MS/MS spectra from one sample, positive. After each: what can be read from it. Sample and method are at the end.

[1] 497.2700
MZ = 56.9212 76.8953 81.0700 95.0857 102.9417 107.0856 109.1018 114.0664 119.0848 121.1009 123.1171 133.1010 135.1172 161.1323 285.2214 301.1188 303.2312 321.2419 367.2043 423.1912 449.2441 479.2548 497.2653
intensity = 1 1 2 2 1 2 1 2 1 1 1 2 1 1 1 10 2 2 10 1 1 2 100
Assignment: Fragments with one fitting formula: 161.1323 C12H17+, 135.1172 C10H15+, 133.1010 C10H13+, 123.1171 C9H15+, 121.1009 C9H13+, 119.0848 C9H11+, 109.1018 C8H13+, 107.0856 C8H11+, 95.0857 C7H11+, 81.0700 C6H9+. Formula: undetermined. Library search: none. RT = 4.5 min

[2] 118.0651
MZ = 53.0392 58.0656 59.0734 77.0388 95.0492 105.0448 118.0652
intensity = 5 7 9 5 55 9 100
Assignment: Tentative composition C8H8N+. RT = 4.5 min

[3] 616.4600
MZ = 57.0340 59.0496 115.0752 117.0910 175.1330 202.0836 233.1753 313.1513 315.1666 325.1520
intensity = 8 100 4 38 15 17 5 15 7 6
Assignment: Tentatively PPG (10), CC(O)COC(C)COC(C)COC(C)COC(C)COC(C)COC(C)COC(C)COC(C)COC(C)CO (C30H62O11, [M+NH4]+). Confidence 0.65. RT = 4.5 min.
Assigned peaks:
57.0340 C3H5O+
59.0496 C3H7O+
115.0752 C6H11O2+
117.0910 C6H13O2+
175.1330 C9H19O3+
233.1753 C12H25O4+
315.1666 C12H27O9+
Chance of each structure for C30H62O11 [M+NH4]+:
PPG (10), CC(O)COC(C)COC(C)COC(C)COC(C)COC(C)COC(C)COC(C)COC(C)COC(C)CO (0.65)
CC(O)COC(C)COC(C)COC(C)COC(C)COCC(C)OCC(C)OCC(C)OCC(C)OCC(C)O (0.09)
other (0.26)

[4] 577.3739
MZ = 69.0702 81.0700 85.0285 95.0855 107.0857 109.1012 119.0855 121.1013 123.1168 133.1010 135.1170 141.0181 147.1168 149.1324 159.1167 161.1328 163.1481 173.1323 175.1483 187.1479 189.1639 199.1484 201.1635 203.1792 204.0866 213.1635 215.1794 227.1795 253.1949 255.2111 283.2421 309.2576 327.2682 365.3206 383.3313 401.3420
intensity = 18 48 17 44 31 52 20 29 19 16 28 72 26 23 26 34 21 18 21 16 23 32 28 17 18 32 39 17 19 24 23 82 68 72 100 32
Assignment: Tentative composition C33H53O8+. Confidence 0.74. RT = 4.5 min.
Assigned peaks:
69.0702 C5H9+
81.0700 C6H9+
85.0285 C4H5O2+
95.0855 C7H11+
107.0857 C8H11+
109.1012 C8H13+
119.0855 C9H11+
121.1013 C9H13+
123.1168 C9H15+
133.1010 C10H13+
135.1170 C10H15+
141.0181 C6H5O4+
147.1168 C11H15+
149.1324 C11H17+
159.1167 C12H15+
161.1328 C12H17+
163.1481 C12H19+
173.1323 C13H17+
175.1483 C13H19+
187.1479 C14H19+
189.1639 C14H21+
199.1484 C15H19+
201.1635 C15H21+
203.1792 C15H23+
213.1635 C16H21+
215.1794 C16H23+
227.1795 C17H23+
253.1949 C19H25+
255.2111 C19H27+
283.2421 C21H31+
309.2576 C23H33+
327.2682 C23H35O+
365.3206 C27H41+
383.3313 C27H43O+
401.3420 C27H45O2+

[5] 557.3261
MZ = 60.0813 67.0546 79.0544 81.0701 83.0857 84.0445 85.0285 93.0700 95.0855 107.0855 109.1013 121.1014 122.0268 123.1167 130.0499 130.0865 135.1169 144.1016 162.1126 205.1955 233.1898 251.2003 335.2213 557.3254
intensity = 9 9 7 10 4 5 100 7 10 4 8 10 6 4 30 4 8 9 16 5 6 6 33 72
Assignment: Fragments with one fitting formula: 162.1126 C7H16NO3+, 135.1169 C10H15+, 130.0499 C5H8NO3+, 121.1014 C9H13+, 109.1013 C8H13+, 95.0855 C7H11+, 93.0700 C7H9+, 85.0285 C4H5O2+, 81.0701 C6H9+, 79.0544 C6H7+, 67.0546 C5H7+, 60.0813 C3H10N+. Possible markers: 85.0285 (the acylcarnitine marker). Ranked ion formulas (unconfirmed): C28H49N2O7S+ 0.11. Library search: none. RT = 4.5 min

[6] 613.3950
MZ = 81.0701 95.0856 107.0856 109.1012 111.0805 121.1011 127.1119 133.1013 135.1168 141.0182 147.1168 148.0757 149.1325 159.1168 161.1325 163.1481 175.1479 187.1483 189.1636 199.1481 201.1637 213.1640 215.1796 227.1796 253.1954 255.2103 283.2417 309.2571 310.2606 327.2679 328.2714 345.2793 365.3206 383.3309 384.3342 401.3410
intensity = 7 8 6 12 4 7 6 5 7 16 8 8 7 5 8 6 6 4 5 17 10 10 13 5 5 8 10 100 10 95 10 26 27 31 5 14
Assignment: Ion C33H57O10+, likely [M+H]+ of C33H56O10; structure open. Confidence 0.81. RT = 4.5 min.
Assigned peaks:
81.0701 C6H9+
95.0856 C7H11+
107.0856 C8H11+
109.1012 C8H13+
111.0805 C7H11O+
121.1011 C9H13+
127.1119 C8H15O+
133.1013 C10H13+
135.1168 C10H15+
141.0182 C6H5O4+
147.1168 C11H15+
149.1325 C11H17+
159.1168 C12H15+
161.1325 C12H17+
163.1481 C12H19+
175.1479 C13H19+
187.1483 C14H19+
189.1636 C14H21+
199.1481 C15H19+
201.1637 C15H21+
213.1640 C16H21+
215.1796 C16H23+
227.1796 C17H23+
253.1954 C19H25+
255.2103 C19H27+
283.2417 C21H31+
309.2571 C23H33+
327.2679 C23H35O+
345.2793 C23H37O2+
383.3309 C27H43O+
401.3410 C27H45O2+

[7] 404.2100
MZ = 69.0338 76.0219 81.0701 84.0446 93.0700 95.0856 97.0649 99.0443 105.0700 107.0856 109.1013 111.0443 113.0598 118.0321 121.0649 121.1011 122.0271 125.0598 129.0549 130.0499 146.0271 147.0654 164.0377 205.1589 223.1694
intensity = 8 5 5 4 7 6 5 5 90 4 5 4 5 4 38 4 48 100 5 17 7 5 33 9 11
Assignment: Ion C19H34NO6S+, likely [M+H]+ of C19H33NO6S; structure open. This scan alone may not settle the call. Confidence 0.90. RT = 4.5 min.
Assigned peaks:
69.0338 C4H5O+
76.0219 C2H6NS+
81.0701 C6H9+
84.0446 C4H6NO+
93.0700 C7H9+
95.0856 C7H11+
97.0649 C6H9O+
99.0443 C5H7O2+
105.0700 C8H9+
107.0856 C8H11+
109.1013 C8H13+
111.0443 C6H7O2+
113.0598 C6H9O2+
118.0321 C4H8NOS+
121.0649 C8H9O+
121.1011 C9H13+
122.0271 C3H8NO2S+
125.0598 C7H9O2+
129.0549 C6H9O3+
130.0499 C5H8NO3+
146.0271 C5H8NO2S+
147.0654 C6H11O4+
164.0377 C5H10NO3S+
205.1589 C14H21O+
223.1694 C14H23O2+

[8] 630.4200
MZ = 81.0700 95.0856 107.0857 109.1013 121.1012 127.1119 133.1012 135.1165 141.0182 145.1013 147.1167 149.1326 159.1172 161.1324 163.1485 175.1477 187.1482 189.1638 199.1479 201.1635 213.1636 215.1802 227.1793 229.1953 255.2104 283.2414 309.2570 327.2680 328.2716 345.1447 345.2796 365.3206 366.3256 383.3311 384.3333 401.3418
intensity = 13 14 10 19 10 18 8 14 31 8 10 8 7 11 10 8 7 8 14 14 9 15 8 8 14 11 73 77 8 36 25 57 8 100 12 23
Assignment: Tentative composition C33H60NO10+. This ion alone may not settle the call. Confidence 0.79. RT = 4.5 min.
Assigned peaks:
81.0700 C6H9+
95.0856 C7H11+
107.0857 C8H11+
109.1013 C8H13+
121.1012 C9H13+
127.1119 C8H15O+
133.1012 C10H13+
135.1165 C10H15+
141.0182 C6H5O4+
145.1013 C11H13+
147.1167 C11H15+
149.1326 C11H17+
159.1172 C12H15+
161.1324 C12H17+
163.1485 C12H19+
175.1477 C13H19+
187.1482 C14H19+
189.1638 C14H21+
199.1479 C15H19+
201.1635 C15H21+
213.1636 C16H21+
215.1802 C16H23+
227.1793 C17H23+
229.1953 C17H25+
255.2104 C19H27+
283.2414 C21H31+
309.2570 C23H33+
327.2680 C23H35O+
345.2796 C23H37O2+
401.3418 C27H45O2+

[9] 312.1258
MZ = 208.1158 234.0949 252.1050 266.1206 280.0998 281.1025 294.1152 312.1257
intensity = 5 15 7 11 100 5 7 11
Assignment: Ion C15H22NO4S+, likely [M+H]+ of C15H21NO4S; structure open. Confidence 0.75. RT = 4.5 min.
Assigned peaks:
208.1158 C12H18NS+
234.0949 C13H16NOS+ loss of C2H6O3
252.1050 C13H18NO2S+ loss of C2H4O2
266.1206 C14H20NO2S+ loss of CH2O2
280.0998 C14H18NO3S+ loss of CH4O
294.1152 C15H20NO3S+ loss of H2O
312.1257 precursor

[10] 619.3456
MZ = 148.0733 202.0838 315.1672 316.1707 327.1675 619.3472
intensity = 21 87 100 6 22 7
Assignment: Likely Stercobilinogen, CCC1C(=O)NC(Cc2[nH]c(Cc3[nH]c(CC4NC(=O)C(C)C4CC)c(C)c3CCC(=O)O)c(CCC(=O)O)c2C)C1C (C33H48N4O6, [M+Na]+). Confidence 0.77. RT = 4.5 min.
Assigned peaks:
148.0733 C7H11NNaO+
202.0838 C10H13NNaO2+
619.3472 precursor
Chance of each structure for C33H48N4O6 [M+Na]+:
Stercobilinogen, CCC1C(=O)NC(Cc2[nH]c(Cc3[nH]c(CC4NC(=O)C(C)C4CC)c(C)c3CCC(=O)O)c(CCC(=O)O)c2C)C1C (0.77)
other (0.23)

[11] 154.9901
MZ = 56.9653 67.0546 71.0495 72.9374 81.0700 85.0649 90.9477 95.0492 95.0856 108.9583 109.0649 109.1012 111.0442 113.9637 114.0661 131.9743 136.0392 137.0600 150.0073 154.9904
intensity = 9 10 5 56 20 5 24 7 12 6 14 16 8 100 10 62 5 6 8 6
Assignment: Reads as inorganic or metal-containing ion. Confidence 0.80. RT = 4.5 min

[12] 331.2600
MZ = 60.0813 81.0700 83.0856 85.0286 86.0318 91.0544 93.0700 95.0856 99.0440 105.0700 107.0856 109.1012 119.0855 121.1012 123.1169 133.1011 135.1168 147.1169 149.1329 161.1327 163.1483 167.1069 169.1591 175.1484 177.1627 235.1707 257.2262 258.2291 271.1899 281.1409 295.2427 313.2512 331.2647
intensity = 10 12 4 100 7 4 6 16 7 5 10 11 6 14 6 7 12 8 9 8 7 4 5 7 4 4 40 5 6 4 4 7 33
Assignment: Tentative composition C22H35O2+. Confidence 0.80. RT = 4.4 min.
Assigned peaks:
81.0700 C6H9+
83.0856 C6H11+
85.0286 C4H5O2+
91.0544 C7H7+
93.0700 C7H9+
95.0856 C7H11+
99.0440 C5H7O2+
105.0700 C8H9+
107.0856 C8H11+
109.1012 C8H13+
119.0855 C9H11+
121.1012 C9H13+
123.1169 C9H15+
133.1011 C10H13+
135.1168 C10H15+
147.1169 C11H15+
149.1329 C11H17+
161.1327 C12H17+
163.1483 C12H19+
167.1069 C10H15O2+
169.1591 C11H21O+
175.1484 C13H19+
257.2262 C19H29+ loss of C3H6O2
295.2427 C22H31+ loss of 2 H2O
313.2512 C22H33O+ loss of H2O
331.2647 precursor

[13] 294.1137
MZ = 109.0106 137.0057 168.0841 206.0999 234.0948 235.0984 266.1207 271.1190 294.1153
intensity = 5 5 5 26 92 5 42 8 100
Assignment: Ion C15H20NO3S+, likely [M+H]+ of C15H19NO3S; structure open. Confidence 0.72. RT = 4.6 min.
Assigned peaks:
109.0106 C6H5S+
137.0057 C7H5OS+
168.0841 C9H14NS+
206.0999 C12H16NS+ loss of C3H4O3
234.0948 C13H16NOS+ loss of C2H4O2
266.1207 C14H20NO2S+ loss of CO
294.1153 precursor

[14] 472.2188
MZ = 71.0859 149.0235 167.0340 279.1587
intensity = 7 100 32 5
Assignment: Ion C22H34NO10+, likely [M+NH4]+ of C22H30O10; structure open. Confidence 0.83. RT = 4.4 min.
Assigned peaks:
71.0859 C5H11+
149.0235 C8H5O3+
167.0340 C8H7O4+
279.1587 C16H23O4+
Chance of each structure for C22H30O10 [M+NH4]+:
CCCCC(CC)COC(=O)c1ccccc1C(=O)OC1OC(C(=O)O)C(O)C(O)C1O (0.28)
other (0.72)

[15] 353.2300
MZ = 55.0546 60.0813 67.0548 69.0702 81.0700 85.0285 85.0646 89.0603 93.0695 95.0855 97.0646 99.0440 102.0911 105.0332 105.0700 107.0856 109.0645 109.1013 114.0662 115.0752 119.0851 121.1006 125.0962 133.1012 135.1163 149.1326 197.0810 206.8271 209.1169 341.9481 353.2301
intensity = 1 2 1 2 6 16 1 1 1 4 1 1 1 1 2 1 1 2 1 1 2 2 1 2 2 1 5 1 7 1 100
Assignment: Tentative composition C20H33O5+. This scan alone may not settle the call. Confidence 0.81. RT = 4.5 min.
Assigned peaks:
55.0546 C4H7+
67.0548 C5H7+
69.0702 C5H9+
81.0700 C6H9+
85.0285 C4H5O2+
85.0646 C5H9O+
93.0695 C7H9+
95.0855 C7H11+
97.0646 C6H9O+
99.0440 C5H7O2+
105.0332 C7H5O+
105.0700 C8H9+
107.0856 C8H11+
109.0645 C7H9O+
109.1013 C8H13+
115.0752 C6H11O2+
119.0851 C9H11+
121.1006 C9H13+
125.0962 C8H13O+
133.1012 C10H13+
135.1163 C10H15+
149.1326 C11H17+
197.0810 C10H13O4+
209.1169 C12H17O3+
353.2301 precursor

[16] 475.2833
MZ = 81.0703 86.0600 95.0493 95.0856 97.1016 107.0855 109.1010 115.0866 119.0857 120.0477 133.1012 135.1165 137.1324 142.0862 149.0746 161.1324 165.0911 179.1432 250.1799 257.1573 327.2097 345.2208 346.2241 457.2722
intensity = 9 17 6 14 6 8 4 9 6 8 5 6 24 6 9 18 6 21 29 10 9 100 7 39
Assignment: Ion C23H43N2O6S+, likely [M+H]+ of C23H42N2O6S; structure open. This scan alone may not settle the call. Confidence 0.79. RT = 4.5 min.
Assigned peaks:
81.0703 C6H9+
86.0600 C4H8NO+
95.0493 C6H7O+
95.0856 C7H11+
97.1016 C7H13+
107.0855 C8H11+
109.1010 C8H13+
115.0866 C5H11N2O+
119.0857 C9H11+
120.0477 C4H10NOS+
133.1012 C10H13+
135.1165 C10H15+
137.1324 C10H17+
142.0862 C7H12NO2+
149.0746 C5H13N2OS+
161.1324 C12H17+
165.0911 C10H13O2+
179.1432 C12H19O+
250.1799 C15H24NO2+
257.1573 C14H25O2S+
327.2097 C17H31N2O2S+
345.2208 C17H33N2O3S+
457.2722 C23H41N2O5S+ loss of H2O

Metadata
Organism: Homo sapiens
Instrument: Q Exactive
Sample metadata: clinical group: healthy; extract: methanol; material: urine; method: C18 positive ESI, Q Exactive
Data set: Amerindians UrbanizationGradient
